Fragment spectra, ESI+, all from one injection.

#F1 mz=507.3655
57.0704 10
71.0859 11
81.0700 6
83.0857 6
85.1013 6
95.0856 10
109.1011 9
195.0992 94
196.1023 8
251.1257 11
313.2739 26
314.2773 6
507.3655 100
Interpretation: Best ion formula, uncertain: C28H52NaO6+. Observed at 7.2 min.
Peaks: 57.0704 = C4H9+; 71.0859 = C5H11+; 81.0700 = C6H9+; 83.0857 = C6H11+; 85.1013 = C6H13+; 95.0856 = C7H11+; 109.1011 = C8H13+; 195.0992 = C9H16NaO3+; 251.1257 = C12H20NaO4+; 313.2739 = C19H37O3+; 507.3655 = C28H52NaO6+ precursor

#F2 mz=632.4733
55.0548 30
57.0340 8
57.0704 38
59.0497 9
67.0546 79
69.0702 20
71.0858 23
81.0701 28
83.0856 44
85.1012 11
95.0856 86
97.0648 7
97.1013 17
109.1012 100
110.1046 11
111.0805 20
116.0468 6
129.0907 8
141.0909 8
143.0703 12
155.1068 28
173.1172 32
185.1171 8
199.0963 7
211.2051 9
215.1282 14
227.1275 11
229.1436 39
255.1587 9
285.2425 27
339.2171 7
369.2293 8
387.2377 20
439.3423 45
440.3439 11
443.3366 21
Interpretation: [M+NH4]+ of C34H62O9; a weak lead is CCCCCCCCCC(=O)OCC(COC(=O)CCCCCCCCC)OC(=O)CCCCCOC(=O)C(C)COC or something close to it. Observed at 7.2 min.
Peaks: 55.0548 = C4H7+; 57.0340 = C3H5O+; 57.0704 = C4H9+; 59.0497 = C3H7O+; 67.0546 = C5H7+; 69.0702 = C5H9+; 71.0858 = C5H11+; 81.0701 = C6H9+; 83.0856 = C6H11+; 85.1012 = C6H13+; 95.0856 = C7H11+; 97.0648 = C6H9O+; 97.1013 = C7H13+; 109.1012 = C8H13+; 111.0805 = C7H11O+; 129.0907 = C7H13O2+; 141.0909 = C8H13O2+; 143.0703 = C7H11O3+; 155.1068 = C9H15O2+; 173.1172 = C9H17O3+; 185.1171 = C10H17O3+; 199.0963 = C10H15O4+; 211.2051 = C14H27O+; 215.1282 = C11H19O4+; 227.1275 = C12H19O4+; 229.1436 = C12H21O4+; 255.1587 = C14H23O4+; 285.2425 = C17H33O3+; 339.2171 = C19H31O5+; 387.2377 = C20H35O7+; 439.3423 = C26H47O5+; 443.3366 = C25H47O6+

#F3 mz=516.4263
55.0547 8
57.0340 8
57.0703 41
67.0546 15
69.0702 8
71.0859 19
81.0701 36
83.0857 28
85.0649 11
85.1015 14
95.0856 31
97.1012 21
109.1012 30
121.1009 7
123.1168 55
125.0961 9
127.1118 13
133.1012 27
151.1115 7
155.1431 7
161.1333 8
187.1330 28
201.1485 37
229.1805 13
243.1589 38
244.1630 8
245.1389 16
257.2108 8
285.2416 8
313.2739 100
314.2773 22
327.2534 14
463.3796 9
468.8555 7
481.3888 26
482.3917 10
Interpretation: Best ion formula, uncertain: C29H58NO6+. Observed at 7.2 min.
Peaks: 55.0547 = C4H7+; 57.0340 = C3H5O+; 57.0703 = C4H9+; 67.0546 = C5H7+; 69.0702 = C5H9+; 71.0859 = C5H11+; 81.0701 = C6H9+; 83.0857 = C6H11+; 85.0649 = C5H9O+; 85.1015 = C6H13+; 95.0856 = C7H11+; 97.1012 = C7H13+; 109.1012 = C8H13+; 121.1009 = C9H13+; 123.1168 = C9H15+; 125.0961 = C8H13O+; 127.1118 = C8H15O+; 133.1012 = C10H13+; 151.1115 = C10H15O+; 155.1431 = C10H19O+; 161.1333 = C12H17+; 187.1330 = C10H19O3+; 201.1485 = C11H21O3+; 229.1805 = C13H25O3+; 243.1589 = C13H23O4+; 245.1389 = C12H21O5+; 257.2108 = C15H29O3+; 313.2739 = C19H37O3+; 327.2534 = C19H35O4+; 463.3796 = C29H51O4+ (2 H2O + NH3 lost); 481.3888 = C29H53O5+ (H2O + NH3 lost)

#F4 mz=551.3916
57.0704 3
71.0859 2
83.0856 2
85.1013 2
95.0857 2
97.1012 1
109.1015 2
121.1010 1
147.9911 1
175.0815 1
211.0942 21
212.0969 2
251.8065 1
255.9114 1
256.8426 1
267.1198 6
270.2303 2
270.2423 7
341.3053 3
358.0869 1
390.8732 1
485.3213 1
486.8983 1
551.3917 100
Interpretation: Best ion formula, uncertain: C30H56NaO7+. Observed at 7.3 min.
Peaks: 57.0704 = C4H9+; 71.0859 = C5H11+; 83.0856 = C6H11+; 85.1013 = C6H13+; 95.0857 = C7H11+; 97.1012 = C7H13+; 109.1015 = C8H13+; 121.1010 = C9H13+; 211.0942 = C9H16NaO4+; 267.1198 = C12H20NaO5+; 341.3053 = C21H41O3+; 551.3917 = C30H56NaO7+ precursor

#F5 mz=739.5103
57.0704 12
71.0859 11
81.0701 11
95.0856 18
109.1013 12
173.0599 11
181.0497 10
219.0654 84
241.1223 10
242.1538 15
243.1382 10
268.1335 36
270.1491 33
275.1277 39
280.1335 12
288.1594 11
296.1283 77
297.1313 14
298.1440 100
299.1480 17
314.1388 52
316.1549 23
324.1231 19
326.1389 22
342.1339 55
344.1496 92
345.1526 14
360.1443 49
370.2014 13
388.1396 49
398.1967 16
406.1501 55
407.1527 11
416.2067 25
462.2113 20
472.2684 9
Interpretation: Fragments with one fitting formula: 109.1013 C8H13+, 95.0856 C7H11+, 81.0701 C6H9+, 71.0859 C5H11+. Formula: undetermined. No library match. Observed at 7.3 min.

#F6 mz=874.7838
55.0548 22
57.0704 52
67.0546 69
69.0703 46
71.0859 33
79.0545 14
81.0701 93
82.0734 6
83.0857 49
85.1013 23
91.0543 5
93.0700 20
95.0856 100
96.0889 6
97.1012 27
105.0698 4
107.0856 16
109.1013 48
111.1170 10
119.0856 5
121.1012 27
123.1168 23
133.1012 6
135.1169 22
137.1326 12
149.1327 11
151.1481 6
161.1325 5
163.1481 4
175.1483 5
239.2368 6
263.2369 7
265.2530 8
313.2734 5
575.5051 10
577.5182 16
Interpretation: Best ion formula, uncertain: C55H104NO6+. Observed at 7.3 min.
Peaks: 55.0548 = C4H7+; 57.0704 = C4H9+; 67.0546 = C5H7+; 69.0703 = C5H9+; 71.0859 = C5H11+; 79.0545 = C6H7+; 81.0701 = C6H9+; 83.0857 = C6H11+; 85.1013 = C6H13+; 91.0543 = C7H7+; 93.0700 = C7H9+; 95.0856 = C7H11+; 97.1012 = C7H13+; 105.0698 = C8H9+; 107.0856 = C8H11+; 109.1013 = C8H13+; 111.1170 = C8H15+; 119.0856 = C9H11+; 121.1012 = C9H13+; 123.1168 = C9H15+; 133.1012 = C10H13+; 135.1169 = C10H15+; 137.1326 = C10H17+; 149.1327 = C11H17+; 151.1481 = C11H19+; 161.1325 = C12H17+; 163.1481 = C12H19+; 175.1483 = C13H19+; 239.2368 = C16H31O+; 263.2369 = C18H31O+; 265.2530 = C18H33O+; 313.2734 = C19H37O3+; 575.5051 = C37H67O4+; 577.5182 = C37H69O4+

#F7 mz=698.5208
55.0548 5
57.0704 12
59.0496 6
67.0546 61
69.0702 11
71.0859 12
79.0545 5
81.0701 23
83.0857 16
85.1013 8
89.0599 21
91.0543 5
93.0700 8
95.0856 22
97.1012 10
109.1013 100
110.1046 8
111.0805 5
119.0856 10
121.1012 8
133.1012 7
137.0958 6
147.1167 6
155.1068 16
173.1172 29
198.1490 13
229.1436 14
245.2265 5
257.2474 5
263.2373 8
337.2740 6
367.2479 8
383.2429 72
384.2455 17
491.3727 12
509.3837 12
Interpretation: Best ion formula, uncertain: C39H72NO9+. Another ion of the same compound would help confirm this. Observed at 7.3 min.
Peaks: 55.0548 = C4H7+; 57.0704 = C4H9+; 59.0496 = C3H7O+; 67.0546 = C5H7+; 69.0702 = C5H9+; 71.0859 = C5H11+; 79.0545 = C6H7+; 81.0701 = C6H9+; 83.0857 = C6H11+; 85.1013 = C6H13+; 91.0543 = C7H7+; 93.0700 = C7H9+; 95.0856 = C7H11+; 97.1012 = C7H13+; 109.1013 = C8H13+; 111.0805 = C7H11O+; 119.0856 = C9H11+; 121.1012 = C9H13+; 133.1012 = C10H13+; 137.0958 = C9H13O+; 147.1167 = C11H15+; 155.1068 = C9H15O2+; 173.1172 = C9H17O3+; 198.1490 = C11H20NO2+; 229.1436 = C12H21O4+; 245.2265 = C18H29+; 257.2474 = C16H33O2+; 263.2373 = C18H31O+; 337.2740 = C21H37O3+; 367.2479 = C21H35O5+; 383.2429 = C21H35O6+; 491.3727 = C30H51O5+; 509.3837 = C30H53O6+

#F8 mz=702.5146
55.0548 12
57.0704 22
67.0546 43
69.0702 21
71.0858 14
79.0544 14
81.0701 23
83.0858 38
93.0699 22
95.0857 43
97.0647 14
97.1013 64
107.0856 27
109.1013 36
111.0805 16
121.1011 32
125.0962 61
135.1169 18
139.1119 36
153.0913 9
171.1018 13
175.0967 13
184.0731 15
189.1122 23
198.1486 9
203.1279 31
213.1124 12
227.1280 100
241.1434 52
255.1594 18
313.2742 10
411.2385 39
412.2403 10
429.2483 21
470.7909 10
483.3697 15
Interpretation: Ranked ion formulas (unconfirmed): C38H72NO10+, score 0.75. Assuming C38H72NO10+: fragment formulas: 483.3697 C28H51O6+, 429.2483 C22H37O8+, 313.2742 C19H37O3+, 255.1594 C14H23O4+, 241.1434 C13H21O4+, 227.1280 C12H19O4+, 213.1124 C11H17O4+, 203.1279 C10H19O4+, 198.1486 C11H20NO2+, 189.1122 C9H17O4+, 175.0967 C8H15O4+, 171.1018 C9H15O3+, 153.0913 C9H13O2+, 139.1119 C9H15O+, 135.1169 C10H15+, 125.0962 C8H13O+, 121.1011 C9H13+, 111.0805 C7H11O+, 109.1013 C8H13+, 107.0856 C8H11+, 97.1013 C7H13+, 97.0647 C6H9O+, 95.0857 C7H11+, 93.0699 C7H9+, 83.0858 C6H11+, 81.0701 C6H9+, 79.0544 C6H7+, 71.0858 C5H11+, 69.0702 C5H9+, 67.0546 C5H7+, 57.0704 C4H9+, 55.0548 C4H7+. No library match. Observed at 7.3 min.

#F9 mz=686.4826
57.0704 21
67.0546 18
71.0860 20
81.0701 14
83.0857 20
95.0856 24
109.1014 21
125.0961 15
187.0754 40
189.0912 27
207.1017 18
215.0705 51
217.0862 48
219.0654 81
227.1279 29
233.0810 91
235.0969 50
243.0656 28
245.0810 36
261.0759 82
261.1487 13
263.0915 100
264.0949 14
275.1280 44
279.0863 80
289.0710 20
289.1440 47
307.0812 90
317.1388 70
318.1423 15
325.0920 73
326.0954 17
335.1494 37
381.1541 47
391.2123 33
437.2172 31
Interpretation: Best ion formula, uncertain: C37H68NO10+. This scan alone may not settle the call. Observed at 7.3 min.
Peaks: 57.0704 = C4H9+; 67.0546 = C5H7+; 71.0860 = C5H11+; 81.0701 = C6H9+; 83.0857 = C6H11+; 95.0856 = C7H11+; 109.1014 = C8H13+; 125.0961 = C8H13O+; 187.0754 = C12H11O2+; 189.0912 = C12H13O2+; 207.1017 = C12H15O3+; 215.0705 = C13H11O3+; 217.0862 = C13H13O3+; 219.0654 = C12H11O4+; 227.1279 = C12H19O4+; 233.0810 = C13H13O4+; 235.0969 = C13H15O4+; 243.0656 = C14H11O4+; 245.0810 = C14H13O4+; 261.0759 = C14H13O5+; 261.1487 = C16H21O3+; 263.0915 = C14H15O5+; 275.1280 = C16H19O4+; 279.0863 = C14H15O6+; 289.0710 = C15H13O6+; 289.1440 = C17H21O4+; 307.0812 = C15H15O7+; 317.1388 = C18H21O5+; 325.0920 = C15H17O8+; 335.1494 = C18H23O6+

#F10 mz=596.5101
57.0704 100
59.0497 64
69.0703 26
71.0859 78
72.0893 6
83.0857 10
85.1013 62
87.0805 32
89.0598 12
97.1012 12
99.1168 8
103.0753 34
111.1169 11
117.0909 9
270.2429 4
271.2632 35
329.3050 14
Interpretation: [M+NH4]+ of C32H66O8; a weak lead is CCCCCCCCCCCCCOCC(C)OCC(C)OCC(C)OCC(C)OCC(C)OCCOCCO or something close to it. Likely class: Organooxygen compounds. Observed at 7.3 min.
Ranked candidates for C32H66O8 [M+NH4]+: CCCCCCCCCCCCCOCC(C)OCC(C)OCC(C)OCC(C)OCC(C)OCCOCCO (0.24); CCCCCCCCCCCCCCOCC(C)OCC(C)OCC(C)OCC(C)OCCOCCOCCO (0.03); not listed (0.73)
Peaks: 57.0704 = C4H9+; 59.0497 = C3H7O+; 69.0703 = C5H9+; 71.0859 = C5H11+; 83.0857 = C6H11+; 85.1013 = C6H13+; 87.0805 = C5H11O+; 97.1012 = C7H13+; 99.1168 = C7H15+; 103.0753 = C5H11O2+; 111.1169 = C8H15+; 117.0909 = C6H13O2+; 270.2429 = C16H32NO2+; 271.2632 = C17H35O2+

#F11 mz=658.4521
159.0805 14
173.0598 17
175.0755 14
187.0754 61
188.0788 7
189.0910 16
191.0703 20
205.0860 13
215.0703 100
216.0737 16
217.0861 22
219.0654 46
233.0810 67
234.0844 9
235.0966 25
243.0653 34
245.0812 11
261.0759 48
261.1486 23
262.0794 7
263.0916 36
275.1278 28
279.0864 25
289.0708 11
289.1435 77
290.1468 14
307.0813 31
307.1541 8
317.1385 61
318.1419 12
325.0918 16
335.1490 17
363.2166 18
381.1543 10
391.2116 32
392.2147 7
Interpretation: Formula: undetermined. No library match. Observed at 7.3 min.

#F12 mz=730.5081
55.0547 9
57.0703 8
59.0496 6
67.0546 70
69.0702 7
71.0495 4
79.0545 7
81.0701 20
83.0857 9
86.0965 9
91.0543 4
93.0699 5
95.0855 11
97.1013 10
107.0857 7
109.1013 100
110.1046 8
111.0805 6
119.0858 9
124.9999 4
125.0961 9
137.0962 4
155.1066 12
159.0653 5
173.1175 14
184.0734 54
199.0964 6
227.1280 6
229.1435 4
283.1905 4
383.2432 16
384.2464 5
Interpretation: Fragments with one fitting formula: 173.1175 C9H17O3+, 159.0653 C7H11O4+, 155.1066 C9H15O2+, 125.0961 C8H13O+, 119.0858 C9H11+, 111.0805 C7H11O+, 109.1013 C8H13+, 107.0857 C8H11+, 97.1013 C7H13+, 95.0855 C7H11+, 93.0699 C7H9+, 86.0965 C5H12N+, 83.0857 C6H11+, 81.0701 C6H9+, 79.0545 C6H7+, 69.0702 C5H9+, 67.0546 C5H7+, 59.0496 C3H7O+, 57.0703 C4H9+, 55.0547 C4H7+. Formula: undetermined. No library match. Observed at 7.3 min.

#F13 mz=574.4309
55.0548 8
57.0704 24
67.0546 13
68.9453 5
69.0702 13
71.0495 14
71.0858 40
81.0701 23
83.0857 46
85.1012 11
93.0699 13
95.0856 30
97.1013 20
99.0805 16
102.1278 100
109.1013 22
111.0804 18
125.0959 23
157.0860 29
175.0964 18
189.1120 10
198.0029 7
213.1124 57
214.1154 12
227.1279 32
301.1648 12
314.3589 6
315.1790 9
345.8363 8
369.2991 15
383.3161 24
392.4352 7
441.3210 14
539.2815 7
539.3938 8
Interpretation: Fragments with one fitting formula: 157.0860 C8H13O3+, 125.0959 C8H13O+, 111.0804 C7H11O+, 109.1013 C8H13+, 102.1278 C6H16N+, 99.0805 C6H11O+, 97.1013 C7H13+, 95.0856 C7H11+, 93.0699 C7H9+, 85.1012 C6H13+, 83.0857 C6H11+, 81.0701 C6H9+, 71.0858 C5H11+, 71.0495 C4H7O+, 69.0702 C5H9+, 67.0546 C5H7+, 57.0704 C4H9+. Ranked ion formulas (unconfirmed): C31H60NO8+, score 0.39. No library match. Observed at 7.3 min.

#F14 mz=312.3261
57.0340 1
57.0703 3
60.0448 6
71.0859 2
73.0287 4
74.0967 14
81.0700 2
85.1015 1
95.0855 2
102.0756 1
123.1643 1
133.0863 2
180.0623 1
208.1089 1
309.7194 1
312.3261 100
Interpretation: [M+H]+ of C20H41NO; a weak lead is N,N-diethylhexadecanamide, CCCCCCCCCCCCCCCC(=O)N(CC)CC or something close to it. Likely class: Fatty Acyls. Observed at 7.3 min.
Ranked candidates for C20H41NO [M+H]+: N,N-diethylhexadecanamide, CCCCCCCCCCCCCCCC(=O)N(CC)CC (0.63); not listed (0.37)
Peaks: 57.0340 = C3H5O+; 57.0703 = C4H9+; 60.0448 = C2H6NO+; 71.0859 = C5H11+; 74.0967 = C4H12N+; 81.0700 = C6H9+; 85.1015 = C6H13+; 95.0855 = C7H11+; 312.3261 = C20H42NO+ precursor

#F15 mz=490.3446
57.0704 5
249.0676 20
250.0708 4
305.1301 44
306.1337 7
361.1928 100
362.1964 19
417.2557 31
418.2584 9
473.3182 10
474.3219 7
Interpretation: Best ion formula, uncertain: C29H49NO3P+. Observed at 7.3 min.
Ranked candidates for C29H45O3P [M+NH4]+: bis(2,4-ditert-butylphenyl) methyl phosphite, COP(Oc1ccc(C(C)(C)C)cc1C(C)(C)C)Oc1ccc(C(C)(C)C)cc1C(C)(C)C (0.30); CC(C)(C)c1ccc(OP(C)(=O)Oc2ccc(C(C)(C)C)cc2C(C)(C)C)c(C(C)(C)C)c1 (0.11); not listed (0.59)
Peaks: 57.0704 = C4H9+; 249.0676 = C13H14O3P+; 305.1301 = C17H22O3P+; 361.1928 = C21H30O3P+; 417.2557 = C25H38O3P+ (C4H11N lost); 473.3182 = C29H46O3P+ (NH3 lost)

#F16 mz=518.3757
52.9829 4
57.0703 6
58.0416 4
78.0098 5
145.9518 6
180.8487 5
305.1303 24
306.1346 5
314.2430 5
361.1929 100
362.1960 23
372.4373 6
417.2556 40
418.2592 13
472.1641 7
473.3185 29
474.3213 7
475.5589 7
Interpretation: Precursor loses C2H7N to 473.3185. Fragments with one fitting formula: 57.0703 C4H9+. Formula: undetermined. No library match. Observed at 7.3 min.

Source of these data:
Source: Homo sapiens
Acquired on: Q Exactive
Material: human milk
